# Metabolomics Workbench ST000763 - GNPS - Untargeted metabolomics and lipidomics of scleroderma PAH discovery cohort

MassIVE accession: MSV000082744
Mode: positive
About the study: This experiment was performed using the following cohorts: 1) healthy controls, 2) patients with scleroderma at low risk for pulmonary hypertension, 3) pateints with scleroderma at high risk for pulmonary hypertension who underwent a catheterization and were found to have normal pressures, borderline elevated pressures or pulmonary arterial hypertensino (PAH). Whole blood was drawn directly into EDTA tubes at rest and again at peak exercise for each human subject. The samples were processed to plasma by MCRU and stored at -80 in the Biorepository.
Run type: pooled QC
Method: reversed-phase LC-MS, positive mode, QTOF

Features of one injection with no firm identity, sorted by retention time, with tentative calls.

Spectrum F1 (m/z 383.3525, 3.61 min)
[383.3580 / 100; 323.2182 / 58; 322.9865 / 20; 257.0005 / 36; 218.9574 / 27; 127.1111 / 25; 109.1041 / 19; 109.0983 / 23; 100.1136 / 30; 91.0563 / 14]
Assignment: Best ion formula, uncertain: C24H47O3+. This scan alone may not settle the call.

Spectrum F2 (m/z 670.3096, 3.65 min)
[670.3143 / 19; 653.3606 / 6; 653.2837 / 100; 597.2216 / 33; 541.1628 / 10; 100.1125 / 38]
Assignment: Precursor loses NH3 to 653.2837. By mass alone: 100.1125 C6H14N+. No formula scored well. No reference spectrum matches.

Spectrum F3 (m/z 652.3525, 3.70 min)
[652.3597 / 10 = precursor; 635.3298 / 100 = C34H53O7P2+ loss of NH3; 579.2606 / 17; 523.2069 / 11]
Assignment: Best ion formula, uncertain: C34H56NO7P2+.

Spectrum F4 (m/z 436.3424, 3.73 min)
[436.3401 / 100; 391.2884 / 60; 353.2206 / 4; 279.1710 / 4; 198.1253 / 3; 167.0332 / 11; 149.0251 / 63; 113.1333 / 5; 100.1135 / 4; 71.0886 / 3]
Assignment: Best ion formula, uncertain: C26H46NO4+. This spectrum alone may not be enough to confirm it.

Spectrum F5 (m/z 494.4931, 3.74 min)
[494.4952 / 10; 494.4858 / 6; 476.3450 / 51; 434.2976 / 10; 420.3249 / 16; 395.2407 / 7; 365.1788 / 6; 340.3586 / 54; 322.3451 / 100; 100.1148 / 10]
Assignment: Best ion formula, uncertain: C32H64NO2+. This scan alone may not settle the call.

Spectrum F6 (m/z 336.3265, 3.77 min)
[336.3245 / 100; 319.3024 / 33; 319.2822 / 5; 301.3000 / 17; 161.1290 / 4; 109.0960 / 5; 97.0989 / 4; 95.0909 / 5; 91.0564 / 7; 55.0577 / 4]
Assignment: Best ion formula, uncertain: C22H42NO+.

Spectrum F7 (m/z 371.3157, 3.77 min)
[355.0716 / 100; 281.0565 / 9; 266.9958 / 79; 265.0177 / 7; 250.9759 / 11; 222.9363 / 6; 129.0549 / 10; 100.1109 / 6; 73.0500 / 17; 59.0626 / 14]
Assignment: Reads as siloxane background ion.

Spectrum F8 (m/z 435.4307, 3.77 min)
[418.1719 / 35; 229.0052 / 6; 228.9934 / 19; 165.0293 / 16; 133.0668 / 20; 100.1125 / 100 = C6H14N+]
Assignment: Best ion formula, uncertain: C28H55N2O+.

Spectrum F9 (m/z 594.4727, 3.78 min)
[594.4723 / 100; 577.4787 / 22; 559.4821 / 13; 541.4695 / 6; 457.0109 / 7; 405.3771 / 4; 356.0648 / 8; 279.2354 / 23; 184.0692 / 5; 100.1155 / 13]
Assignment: No formula scored well. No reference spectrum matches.

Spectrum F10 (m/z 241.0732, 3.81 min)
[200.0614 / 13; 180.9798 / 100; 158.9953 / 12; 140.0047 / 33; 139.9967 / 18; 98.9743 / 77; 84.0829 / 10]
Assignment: Reads as metal adduct ion.

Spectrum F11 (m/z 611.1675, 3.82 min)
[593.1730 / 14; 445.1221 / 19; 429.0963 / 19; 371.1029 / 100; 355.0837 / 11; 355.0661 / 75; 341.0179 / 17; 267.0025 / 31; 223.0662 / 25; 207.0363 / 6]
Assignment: Reads as siloxane background ion.

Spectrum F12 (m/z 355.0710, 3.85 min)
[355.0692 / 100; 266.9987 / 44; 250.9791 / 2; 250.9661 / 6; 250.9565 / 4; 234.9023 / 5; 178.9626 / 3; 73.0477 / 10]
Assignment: Reads as siloxane background ion.

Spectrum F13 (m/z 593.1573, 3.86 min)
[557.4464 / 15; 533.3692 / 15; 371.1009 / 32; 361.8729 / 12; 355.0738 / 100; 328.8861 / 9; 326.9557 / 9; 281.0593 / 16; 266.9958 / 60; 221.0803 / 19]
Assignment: Reads as siloxane background ion.

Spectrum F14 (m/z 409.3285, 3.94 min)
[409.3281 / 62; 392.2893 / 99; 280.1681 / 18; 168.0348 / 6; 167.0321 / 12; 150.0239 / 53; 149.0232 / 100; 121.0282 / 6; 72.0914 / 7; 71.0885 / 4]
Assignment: Ion formula C23H46NaO4+; adduct and structure open. Another ion of the same compound would help confirm this.

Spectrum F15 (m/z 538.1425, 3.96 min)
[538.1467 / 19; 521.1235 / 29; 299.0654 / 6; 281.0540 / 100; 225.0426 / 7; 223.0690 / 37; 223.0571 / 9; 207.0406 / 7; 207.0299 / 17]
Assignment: Reads as siloxane background ion.

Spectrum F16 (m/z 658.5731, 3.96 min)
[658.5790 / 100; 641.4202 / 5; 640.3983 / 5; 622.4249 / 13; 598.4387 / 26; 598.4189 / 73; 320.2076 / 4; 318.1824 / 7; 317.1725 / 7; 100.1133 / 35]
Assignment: Best ion formula, uncertain: C42H76NO4+. This scan alone may not settle the call.

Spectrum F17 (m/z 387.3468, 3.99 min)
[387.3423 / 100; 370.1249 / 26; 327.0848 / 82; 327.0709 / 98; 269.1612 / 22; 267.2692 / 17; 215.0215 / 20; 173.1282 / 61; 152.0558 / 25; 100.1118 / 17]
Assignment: By mass alone: 100.1118 C6H14N+. No formula scored well. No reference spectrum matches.

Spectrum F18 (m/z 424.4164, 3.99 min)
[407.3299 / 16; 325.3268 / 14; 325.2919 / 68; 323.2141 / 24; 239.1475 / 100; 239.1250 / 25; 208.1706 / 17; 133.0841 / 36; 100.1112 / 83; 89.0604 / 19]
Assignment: By mass alone: 89.0604 C4H9O2+. No formula scored well. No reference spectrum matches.

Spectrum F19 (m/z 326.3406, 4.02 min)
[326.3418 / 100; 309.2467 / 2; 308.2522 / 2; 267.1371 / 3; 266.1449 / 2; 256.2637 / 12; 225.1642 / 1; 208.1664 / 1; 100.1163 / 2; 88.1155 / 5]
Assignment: Tentatively amylamine-C16:0, CCCCCCCCCCCCCCCC(=O)NCCCCC or a related isomer (C21H43NO, [M+H]+).

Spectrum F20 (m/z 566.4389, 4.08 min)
[479.3729 / 24 = C29H51O5+ loss of C4H9NO; 461.3662 / 6; 419.3520 / 6 = C27H47O3+; 369.3521 / 100 = C27H45+; 88.1133 / 9]
Assignment: Tentatively cholesteryl galactoside, CC(C)CCCC(C)C1CCC2C3CC=C4CC(OC5OC(CO)C(O)C(O)C5O)CCC4(C)C3CCC12C or a related isomer (C33H56O6, [M+NH4]+).
Possible structures for C33H56O6 [M+NH4]+ (probability): 0.62 cholesteryl galactoside, CC(C)CCCC(C)C1CCC2C3CC=C4CC(OC5OC(CO)C(O)C(O)C5O)CCC4(C)C3CCC12C | 0.38 not listed

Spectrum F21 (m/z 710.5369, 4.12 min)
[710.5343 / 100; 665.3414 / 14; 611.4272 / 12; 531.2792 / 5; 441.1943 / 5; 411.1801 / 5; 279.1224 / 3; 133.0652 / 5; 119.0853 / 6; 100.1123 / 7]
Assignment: By mass alone: 119.0853 C9H11+, 100.1123 C6H14N+. No formula scored well. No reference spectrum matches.

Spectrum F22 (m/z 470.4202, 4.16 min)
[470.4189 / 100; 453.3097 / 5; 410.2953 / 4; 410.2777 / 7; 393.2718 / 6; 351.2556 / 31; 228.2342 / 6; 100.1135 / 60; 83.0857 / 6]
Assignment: Ion formula C28H56NO4+; adduct and structure open. This scan alone may not settle the call.

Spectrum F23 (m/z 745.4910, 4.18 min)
[745.4875 / 95 = precursor; 728.4594 / 14; 219.1741 / 100 = C15H23O+; 163.1119 / 4 = C11H15O+]
Assignment: Tentatively CC(C)(C)c1cc(Cn2c(=O)n(Cc3cc(C(C)(C)C)c(O)c(C(C)(C)C)c3)c(=O)n(Cc3cc(C(C)(C)C)c(O)c(C(C)(C)C)c3)c2=O)ccc1O (C44H61N3O6, [M+NH4]+). Likely class: Benzene and substituted derivatives.
Possible structures for C44H61N3O6 [M+NH4]+ (probability): 0.67 CC(C)(C)c1cc(Cn2c(=O)n(Cc3cc(C(C)(C)C)c(O)c(C(C)(C)C)c3)c(=O)n(Cc3cc(C(C)(C)C)c(O)c(C(C)(C)C)c3)c2=O)ccc1O | 0.33 not listed

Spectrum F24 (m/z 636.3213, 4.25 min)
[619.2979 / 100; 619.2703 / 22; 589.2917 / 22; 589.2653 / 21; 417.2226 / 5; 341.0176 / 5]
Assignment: Precursor loses NH3 to 619.2979. Tentative formulas, best first: C37H45F3N3OS+ (score 0.11, explains 80%). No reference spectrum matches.

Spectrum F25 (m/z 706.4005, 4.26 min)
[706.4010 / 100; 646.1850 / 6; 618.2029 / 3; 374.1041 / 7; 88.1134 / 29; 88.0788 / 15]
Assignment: Best ion formula, uncertain: C34H60NO14+.

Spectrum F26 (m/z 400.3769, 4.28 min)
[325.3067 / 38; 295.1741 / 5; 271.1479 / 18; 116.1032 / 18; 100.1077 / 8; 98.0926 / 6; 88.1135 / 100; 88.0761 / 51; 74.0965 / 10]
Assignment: By mass alone: 88.0761 C4H10NO+, 74.0965 C4H12N+. No formula scored well. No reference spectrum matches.

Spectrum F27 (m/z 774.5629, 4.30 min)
[774.5651 / 54 = precursor; 756.5543 / 100 = C42H79NO8P+ loss of H2O; 184.0736 / 23 = C5H15NO4P+]
Assignment: Likely the lipid PC 34:2;O (C42H80NO9P, [M+H]+).

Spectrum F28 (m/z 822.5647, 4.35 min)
[822.5629 / 98 = precursor; 804.5550 / 100 = C46H79NO8P+ loss of H2O; 184.0737 / 25 = C5H15NO4P+]
Assignment: Likely the lipid PC 38:6;O (C46H80NO9P, [M+H]+).

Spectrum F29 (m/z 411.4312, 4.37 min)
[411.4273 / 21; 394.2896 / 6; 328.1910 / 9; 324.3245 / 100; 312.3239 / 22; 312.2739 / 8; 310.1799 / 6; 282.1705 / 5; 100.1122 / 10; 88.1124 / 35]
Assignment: Best ion formula, uncertain: C26H55N2O+. This scan alone may not settle the call.

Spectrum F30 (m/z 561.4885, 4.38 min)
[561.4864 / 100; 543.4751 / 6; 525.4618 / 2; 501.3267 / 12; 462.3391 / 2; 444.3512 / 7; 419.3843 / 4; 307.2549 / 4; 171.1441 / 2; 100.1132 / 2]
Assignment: Best ion formula, uncertain: C36H65O4+. Another ion of the same compound would help confirm this.
